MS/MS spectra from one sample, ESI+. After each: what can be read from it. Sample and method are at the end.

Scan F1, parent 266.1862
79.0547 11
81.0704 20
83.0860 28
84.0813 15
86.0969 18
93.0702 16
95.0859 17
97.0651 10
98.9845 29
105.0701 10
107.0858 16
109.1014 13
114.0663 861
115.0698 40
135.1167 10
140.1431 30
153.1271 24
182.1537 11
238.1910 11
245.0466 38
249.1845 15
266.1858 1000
Ion formula probably C14H24N3O2+. The call may need more than this one scan. Estimated probability 0.54. Eluted at 3.8 min.
Peak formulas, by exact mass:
- 114.0663: C4H8N3O+ loss of C10H16O
- 266.1858: precursor

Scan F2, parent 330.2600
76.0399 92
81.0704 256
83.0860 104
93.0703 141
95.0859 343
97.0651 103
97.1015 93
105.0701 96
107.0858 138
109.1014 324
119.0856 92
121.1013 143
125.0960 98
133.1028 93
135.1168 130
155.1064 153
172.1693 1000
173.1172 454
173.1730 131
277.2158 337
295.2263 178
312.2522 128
Fragments with one fitting formula: 121.1013 C9H13+, 119.0856 C9H11+, 109.1014 C8H13+, 107.0858 C8H11+, 105.0701 C8H9+, 97.1015 C7H13+, 97.0651 C6H9O+, 95.0859 C7H11+, 93.0703 C7H9+, 83.0860 C6H11+, 81.0704 C6H9+, 76.0399 C2H6NO2+. Formula: undetermined. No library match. Eluted at 3.8 min.

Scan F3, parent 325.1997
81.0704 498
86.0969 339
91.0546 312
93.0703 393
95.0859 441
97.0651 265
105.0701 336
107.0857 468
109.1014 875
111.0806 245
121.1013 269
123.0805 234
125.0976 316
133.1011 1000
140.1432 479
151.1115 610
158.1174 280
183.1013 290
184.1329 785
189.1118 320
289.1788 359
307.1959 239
Precursor loses 2 H2O to 289.1788. Fragments with one fitting formula: 140.1432 C9H18N+, 133.1011 C10H13+, 121.1013 C9H13+, 109.1014 C8H13+, 107.0857 C8H11+, 105.0701 C8H9+, 97.0651 C6H9O+, 95.0859 C7H11+, 93.0703 C7H9+, 91.0546 C7H7+, 86.0969 C5H12N+, 81.0704 C6H9+. Formula: undetermined. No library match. Eluted at 3.8 min.

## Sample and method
Organism or sample type: Homo sapiens
Instrument: Q Exactive
Preparation in this study: Dry skin swabs extracted and analysed by LC-MS on a Q Exactive; injection and extraction blanks included.
Time: 16 days since placement
Material: skin swab, left hip (dry swab)
Clinical group: post rupture
Data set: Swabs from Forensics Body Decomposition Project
